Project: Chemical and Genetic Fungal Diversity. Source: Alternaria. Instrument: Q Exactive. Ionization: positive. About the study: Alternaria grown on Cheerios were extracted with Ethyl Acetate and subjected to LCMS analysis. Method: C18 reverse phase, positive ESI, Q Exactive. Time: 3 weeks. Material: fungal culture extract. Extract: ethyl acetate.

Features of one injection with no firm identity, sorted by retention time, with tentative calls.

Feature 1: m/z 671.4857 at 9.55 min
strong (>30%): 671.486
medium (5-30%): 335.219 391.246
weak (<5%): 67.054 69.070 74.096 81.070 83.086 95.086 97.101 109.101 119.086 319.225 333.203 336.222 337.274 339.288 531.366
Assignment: Ion formula probably C39H68NaO7+.
Peak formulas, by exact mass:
671.486: precursor
531.366: C30H52NaO6+ loss of C9H16O
391.246: C21H36NaO5+
339.288: C19H40NaO3+
337.274: C21H37O3+
335.219: C18H32NaO4+
333.203: C18H30NaO4+
319.225: C18H32NaO3+
119.086: C9H11+
109.101: C8H13+
97.101: C7H13+
95.086: C7H11+
83.086: C6H11+
81.070: C6H9+
69.070: C5H9+
67.054: C5H7+

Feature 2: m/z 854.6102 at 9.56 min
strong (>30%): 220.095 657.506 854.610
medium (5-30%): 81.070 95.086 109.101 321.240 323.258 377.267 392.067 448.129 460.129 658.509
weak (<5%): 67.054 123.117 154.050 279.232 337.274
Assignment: Fragments with one fitting formula: 109.101 C8H13+, 95.086 C7H11+, 81.070 C6H9+.

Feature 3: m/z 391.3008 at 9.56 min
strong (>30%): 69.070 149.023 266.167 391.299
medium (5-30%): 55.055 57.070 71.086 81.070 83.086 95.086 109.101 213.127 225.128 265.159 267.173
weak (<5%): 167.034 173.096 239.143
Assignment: Ion formula probably C28H39O+. Another ion of the same compound would help confirm this. Confidence 0.57.
Peak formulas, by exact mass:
391.299: precursor
266.167: C19H22O+•
265.159: C19H21O+ loss of C9H18
239.143: C17H19O+ loss of C11H20
225.128: C16H17O+ loss of C12H22
213.127: C15H17O+ loss of C13H22
173.096: C12H13O+
109.101: C8H13+
95.086: C7H11+
83.086: C6H11+
81.070: C6H9+
71.086: C5H11+
69.070: C5H9+
57.070: C4H9+
55.055: C4H7+

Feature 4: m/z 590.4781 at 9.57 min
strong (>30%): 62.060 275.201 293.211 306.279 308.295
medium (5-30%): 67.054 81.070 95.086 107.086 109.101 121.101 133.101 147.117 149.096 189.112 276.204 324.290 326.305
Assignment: Ion formula probably C36H64NO5+. A better scan would help confirm this. Confidence 0.90.
Peak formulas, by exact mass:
326.305: C20H40NO2+
324.290: C20H38NO2+
308.295: C20H38NO+
306.279: C20H36NO+
293.211: C18H29O3+
275.201: C18H27O2+
189.112: C9H17O4+
149.096: C10H13O+
147.117: C11H15+
133.101: C10H13+
109.101: C8H13+
107.086: C8H11+
95.086: C7H11+
81.070: C6H9+
67.054: C5H7+

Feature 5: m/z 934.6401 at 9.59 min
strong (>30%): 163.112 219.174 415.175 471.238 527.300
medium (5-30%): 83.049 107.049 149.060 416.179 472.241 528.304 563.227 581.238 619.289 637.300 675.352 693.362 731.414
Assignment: [M+NH4]+ of C56H84O10, probably CC(C)(C)c1cc(CCC(=O)OCC(CO)(COC(=O)CCc2cc(C(C)(C)C)c(O)c(C(C)(C)C)c2)COC(=O)CCc2cc(C(C)(C)C)c(O)c(C(C)(C)C)c2)cc(C(C)(C)C)c1O. Confidence 0.75.
Ranked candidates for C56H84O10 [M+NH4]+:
0.75 CC(C)(C)c1cc(CCC(=O)OCC(CO)(COC(=O)CCc2cc(C(C)(C)C)c(O)c(C(C)(C)C)c2)COC(=O)CCc2cc(C(C)(C)C)c(O)c(C(C)(C)C)c2)cc(C(C)(C)C)c1O
0.25 none of these
Peak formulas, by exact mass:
693.362: C40H53O10+
637.300: C36H45O10+
581.238: C32H37O10+
527.300: C31H43O7+
471.238: C27H35O7+
415.175: C23H27O7+
219.174: C15H23O+ from *Cc1cc(C(C)(C)C)c(O)c(C(C)(C)C)c1
163.112: C11H15O+
149.060: C9H9O2+
107.049: C7H7O+ hydroxybenzyl
83.049: C5H7O+

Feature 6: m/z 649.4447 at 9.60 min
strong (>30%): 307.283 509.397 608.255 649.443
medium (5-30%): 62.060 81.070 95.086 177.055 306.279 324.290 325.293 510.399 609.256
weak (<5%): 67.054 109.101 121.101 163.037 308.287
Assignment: Ion formula probably C39H62NaO6+. Another ion of the same compound would help confirm this.

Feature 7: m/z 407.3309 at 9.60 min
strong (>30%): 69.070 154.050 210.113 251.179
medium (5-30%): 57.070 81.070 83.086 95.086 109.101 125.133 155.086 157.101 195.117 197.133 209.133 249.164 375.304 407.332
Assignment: Ion formula probably C29H43O+. Confidence 0.59.
Ranked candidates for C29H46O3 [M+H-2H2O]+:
0.17 COC1C=C2C(=CCC3(C)C2CCC3C(C)C=CC(C)C(C)C)C2(C)CCC(O)CC12O
0.83 none of these
Peak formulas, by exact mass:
407.332: precursor
375.304: C28H39+ loss of CH4O
251.179: C19H23+ loss of C10H20O
249.164: C19H21+ loss of C10H22O
209.133: C16H17+ loss of C13H26O
197.133: C15H17+
195.117: C15H15+
157.101: C12H13+
155.086: C12H11+
125.133: C9H17+
109.101: C8H13+
95.086: C7H11+
83.086: C6H11+
81.070: C6H9+
69.070: C5H9+
57.070: C4H9+

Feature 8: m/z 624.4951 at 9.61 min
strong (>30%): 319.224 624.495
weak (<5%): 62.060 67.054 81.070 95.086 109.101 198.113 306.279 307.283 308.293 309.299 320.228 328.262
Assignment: Ion formula probably C38H67NNaO4+. Another ion of the same compound would help confirm this. Confidence 0.76.
Peak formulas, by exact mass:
624.495: precursor
328.262: C20H35NNaO+
319.224: C18H32NaO3+
306.279: C20H36NO+
198.113: C10H16NO3+
